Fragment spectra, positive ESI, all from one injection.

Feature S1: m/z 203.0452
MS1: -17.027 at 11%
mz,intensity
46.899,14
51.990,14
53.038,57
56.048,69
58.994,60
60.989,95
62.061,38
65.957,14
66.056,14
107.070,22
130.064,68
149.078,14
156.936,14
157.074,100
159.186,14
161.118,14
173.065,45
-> Low-mass fragments fit 62.061 C2H8NO+, 56.048 C3H6N+. RT 277 s. Energy setting: 20.

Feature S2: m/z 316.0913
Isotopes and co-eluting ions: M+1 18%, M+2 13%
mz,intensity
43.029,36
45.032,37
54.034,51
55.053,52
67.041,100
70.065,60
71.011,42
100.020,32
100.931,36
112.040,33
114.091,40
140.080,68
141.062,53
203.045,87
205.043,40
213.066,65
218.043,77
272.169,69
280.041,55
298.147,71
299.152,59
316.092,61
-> Ranked ion formulas (unconfirmed): C15H14N3O5+ (65% of fragment height). Low-mass fragments fit 112.040 C5H6NO2+, 71.011 C3H3O2+, 70.065 C4H8N+, 55.053 C4H7+, 54.034 C3H4N+, 45.032 C2H5O+. Commonly read as 70.065 (proline immonium), though other structures fit. RT 275 s. Energy setting: 20.

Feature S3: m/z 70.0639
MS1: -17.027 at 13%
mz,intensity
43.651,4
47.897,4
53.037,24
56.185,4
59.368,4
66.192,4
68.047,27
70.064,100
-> Tentative composition C4H8N+. This scan alone may not settle the call. RT 274 s. Energy setting: 20.

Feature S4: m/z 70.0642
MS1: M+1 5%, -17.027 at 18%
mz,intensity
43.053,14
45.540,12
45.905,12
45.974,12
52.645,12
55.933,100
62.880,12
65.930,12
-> Tentative composition C4H8N+. May be an in-source fragment. Much of the strong signal is not assigned to this ion. RT 276 s. Energy setting: 20.

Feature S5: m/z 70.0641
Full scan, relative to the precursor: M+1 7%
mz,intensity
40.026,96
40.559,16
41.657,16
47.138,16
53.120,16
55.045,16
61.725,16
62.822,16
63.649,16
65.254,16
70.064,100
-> Ion formula C4H8N+; adduct and structure open. May be an in-source fragment. Much of the strong signal is not assigned to this ion. RT 277 s. Energy setting: 20.

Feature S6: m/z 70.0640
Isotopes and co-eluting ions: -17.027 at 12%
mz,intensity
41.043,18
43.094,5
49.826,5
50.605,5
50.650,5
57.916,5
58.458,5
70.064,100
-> Ion formula C4H8N+; adduct and structure open. This scan alone may not settle the call. RT 279 s. Energy setting: 20.

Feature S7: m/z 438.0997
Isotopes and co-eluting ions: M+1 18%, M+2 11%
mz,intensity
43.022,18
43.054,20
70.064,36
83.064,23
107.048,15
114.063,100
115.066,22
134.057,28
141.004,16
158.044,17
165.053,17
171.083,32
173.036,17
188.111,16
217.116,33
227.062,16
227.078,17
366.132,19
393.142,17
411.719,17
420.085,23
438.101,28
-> Low-mass fragments fit 70.064 C4H8N+, 43.054 C3H7+. Commonly read as 70.064 (proline immonium), though other structures fit. RT 274 s. Energy setting: 20.

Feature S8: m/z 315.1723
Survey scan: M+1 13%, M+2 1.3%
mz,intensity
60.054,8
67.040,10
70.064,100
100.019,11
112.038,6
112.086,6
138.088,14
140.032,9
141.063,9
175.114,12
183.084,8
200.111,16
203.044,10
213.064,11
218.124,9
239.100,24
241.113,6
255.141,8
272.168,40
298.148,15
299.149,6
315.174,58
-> Ranked ion formulas (unconfirmed): C15H27N2O3S+ (72% of fragment height). The first would be C15H26N2O3S as [M+H]+. Assuming C15H27N2O3S+: fragment formulas: 298.148 C15H24NO3S+, 272.168 C14H26NO2S+, 255.141 C14H23O2S+, 200.111 C10H18NOS+, 183.084 C10H15OS+, 175.114 C9H19OS+, 141.063 C6H9N2O2+, 140.032 C6H6NO3+, 112.038 C5H6NO2+, 70.064 C4H8N+. Mass differences fit NH3 to 298.148, HNCO to 272.168. RT 277 s. Energy setting: 20.

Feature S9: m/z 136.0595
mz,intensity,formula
42.034,91,C2H4N+ (C3H2N4 lost)
50.014,36,
51.021,58,
53.001,38,
53.012,50,C2HN2+ (C3H5N3 lost)
55.029,96,C2H3N2+ (C3H3N3 lost)
59.029,9,
61.979,9,
62.969,9,
63.057,9,
65.037,100,
69.045,9,C3H5N2+ (C2HN3 lost)
83.008,9,
92.046,62,
94.064,38,
106.890,9,
115.991,9,
119.036,39,C5H3N4+ (NH3 lost)
127.166,9,
136.059,49,C5H6N5+ (precursor)
-> Tentative composition C5H6N5+. This scan alone may not settle the call. Confidence 0.87. RT 273 s. Energy setting: 20.

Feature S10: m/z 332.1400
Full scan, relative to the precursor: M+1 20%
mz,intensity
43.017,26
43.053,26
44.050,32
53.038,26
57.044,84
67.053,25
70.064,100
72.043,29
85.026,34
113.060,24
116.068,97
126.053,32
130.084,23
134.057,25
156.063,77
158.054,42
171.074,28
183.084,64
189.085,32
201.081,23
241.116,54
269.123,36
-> Low-mass fragments fit 116.068 C5H10NO2+, 72.043 C3H6NO+, 70.064 C4H8N+, 57.044 C2H5N2+, 44.050 C2H6N+, 43.053 C3H7+, 43.017 C2H3O+. Commonly read as 70.064 (proline immonium), though other structures fit. RT 278 s. Energy setting: 20.

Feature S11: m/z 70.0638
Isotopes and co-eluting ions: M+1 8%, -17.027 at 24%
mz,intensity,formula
40.002,13,
41.037,71,C3H5+ (CH3N lost)
46.254,13,
50.443,13,
51.700,13,
70.064,100,C4H8N+ (precursor)
-> Ion formula C4H8N+; adduct and structure open. This scan alone may not settle the call. Confidence 0.95. RT 275 s. Energy setting: 20.

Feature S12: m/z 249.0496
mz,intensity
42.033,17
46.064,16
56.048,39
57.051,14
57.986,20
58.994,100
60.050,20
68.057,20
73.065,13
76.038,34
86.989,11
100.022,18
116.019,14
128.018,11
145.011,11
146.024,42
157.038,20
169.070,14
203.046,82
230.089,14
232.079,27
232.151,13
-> Ranked ion formulas (unconfirmed): C8H13N2O5S+ (62% of fragment height). Mass differences fit CH2O2 to 203.046. Low-mass fragments fit 76.038 C2H6NO2+, 56.048 C3H6N+, 46.064 C2H8N+, 42.033 C2H4N+. RT 277 s. Energy setting: 20.

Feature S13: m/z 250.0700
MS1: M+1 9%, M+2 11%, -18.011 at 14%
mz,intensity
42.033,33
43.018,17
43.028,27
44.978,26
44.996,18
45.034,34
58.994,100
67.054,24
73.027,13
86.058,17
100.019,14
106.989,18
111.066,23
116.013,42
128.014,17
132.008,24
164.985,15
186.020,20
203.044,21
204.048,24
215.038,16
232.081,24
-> Low-mass fragments fit 86.058 C4H8NO+, 73.027 C3H5O2+, 45.034 C2H5O+, 43.018 C2H3O+, 42.033 C2H4N+. RT 277 s. Energy setting: 20.

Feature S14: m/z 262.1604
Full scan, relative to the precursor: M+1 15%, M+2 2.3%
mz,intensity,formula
59.048,25,C3H7O+
60.080,69,C3H10N+
85.027,100,C4H5O2+
144.100,9,C7H14NO2+
145.048,31,C6H9O4+
185.078,8,C9H13O4+ (C3H11NO lost)
262.161,76,C12H24NO5+ (precursor)
-> C12H24NO5+; most likely C12H23NO5 as [M+H]+. No structure assigned. Confidence 0.72. RT 279 s. Energy setting: 20.

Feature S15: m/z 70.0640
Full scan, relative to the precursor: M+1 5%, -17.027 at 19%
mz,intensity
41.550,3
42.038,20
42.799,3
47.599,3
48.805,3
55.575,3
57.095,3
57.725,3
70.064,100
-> Ion formula C4H8N+; adduct and structure open. This scan alone may not settle the call. RT 281 s. Energy setting: 20.

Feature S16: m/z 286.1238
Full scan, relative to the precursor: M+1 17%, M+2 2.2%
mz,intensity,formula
60.080,31,C3H10N+
85.027,66,C4H5O2+
125.021,53,C6H5O3+
126.025,4,
144.100,8,C7H14NO2+
209.041,100,C10H9O5+ (C3H11NO lost)
210.044,12,
227.051,12,
286.125,25,C13H20NO6+ (precursor)
-> Tentatively 5-hydroxymethyl-2-furoylcarnitine, C[N+](C)(C)CC(CC(=O)[O-])OC(=O)c1ccc(CO)o1 (C13H19NO6, [M+H]+). Confidence 0.51. RT 280 s. Energy setting: 20.
Ranked candidates for C13H19NO6 [M+H]+: 5-hydroxymethyl-2-furoylcarnitine, C[N+](C)(C)CC(CC(=O)[O-])OC(=O)c1ccc(CO)o1: 0.51 | C=C(C(=C)C(=O)OC(CC(=O)[O-])C[N+](C)(C)C)C(=O)O: 0.06 | other: 0.43

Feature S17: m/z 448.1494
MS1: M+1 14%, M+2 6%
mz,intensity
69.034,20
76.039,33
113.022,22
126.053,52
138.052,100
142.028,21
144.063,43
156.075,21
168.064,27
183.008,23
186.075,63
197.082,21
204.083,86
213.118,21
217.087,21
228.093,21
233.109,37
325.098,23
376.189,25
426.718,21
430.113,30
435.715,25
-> Ranked ion formulas (unconfirmed): C21H26N3O6S+ (92% of fragment height). Low-mass fragments fit 76.039 C2H6NO2+. RT 279 s. Energy setting: 20.

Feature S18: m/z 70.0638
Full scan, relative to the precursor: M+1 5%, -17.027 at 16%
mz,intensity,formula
41.038,56,C3H5+ (CH3N lost)
44.452,9,
47.797,9,
53.038,41,C4H5+ (NH3 lost)
61.071,9,
61.197,9,
61.735,9,
70.063,100,C4H8N+ (precursor)
-> Ion formula C4H8N+; adduct and structure open. This scan alone may not settle the call. Confidence 0.93. RT 274 s. Energy setting: 20.

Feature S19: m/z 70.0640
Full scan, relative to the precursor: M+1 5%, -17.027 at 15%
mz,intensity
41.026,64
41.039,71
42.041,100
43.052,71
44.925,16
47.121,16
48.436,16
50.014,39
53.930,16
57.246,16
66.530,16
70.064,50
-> Tentative composition C4H8N+. May be an in-source fragment. RT 280 s. Energy setting: 20.

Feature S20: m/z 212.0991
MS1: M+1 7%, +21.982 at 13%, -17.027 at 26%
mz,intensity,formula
41.038,12,C3H5+
41.047,33,
44.012,19,CH2NO+
44.049,44,C2H6N+
45.020,16,
51.021,15,C4H3+
53.038,29,C4H5+
58.073,15,
65.038,12,C5H5+
70.064,67,C4H8N+
93.938,21,
122.985,12,
124.074,17,C7H10NO+ (C2H4N2O2 lost)
125.020,12,
125.071,18,C6H9N2O+ (C3H5NO2 lost)
138.100,27,
140.997,13,
166.092,52,
167.092,24,
167.101,19,
184.107,19,C8H14N3O2+ (CO lost)
212.100,100,C9H14N3O3+ (precursor)
-> Tentative composition C9H14N3O3+. This scan alone may not settle the call. Confidence 0.89. RT 274 s. Energy setting: 20.

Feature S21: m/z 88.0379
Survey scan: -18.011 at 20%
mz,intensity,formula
40.495,8,
42.034,100,C2H4N+ (CH2O2 lost)
47.997,8,
53.226,8,
65.857,8,
66.315,8,
72.282,8,
72.740,8,
-> Ion formula C3H6NO2+; adduct and structure open. This scan alone may not settle the call. Confidence 0.93. RT 281 s. Energy setting: 20.
Ranked candidates for C3H5NO2 [M+H]+: 2-Oxazolidinone, O=C1NCCO1: 0.26 | Dehydroalanine, C=C(N)C(=O)O: 0.04 | other: 0.70

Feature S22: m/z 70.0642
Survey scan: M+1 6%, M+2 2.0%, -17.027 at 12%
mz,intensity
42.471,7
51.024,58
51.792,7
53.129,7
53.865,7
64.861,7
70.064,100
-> Tentative composition C4H8N+. This scan alone may not settle the call. RT 275 s. Energy setting: 20.

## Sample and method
Source: Homo sapiens
Instrument: Bruker TIMS tof MS
Extract: untreated raw urine
Material: urine
Sample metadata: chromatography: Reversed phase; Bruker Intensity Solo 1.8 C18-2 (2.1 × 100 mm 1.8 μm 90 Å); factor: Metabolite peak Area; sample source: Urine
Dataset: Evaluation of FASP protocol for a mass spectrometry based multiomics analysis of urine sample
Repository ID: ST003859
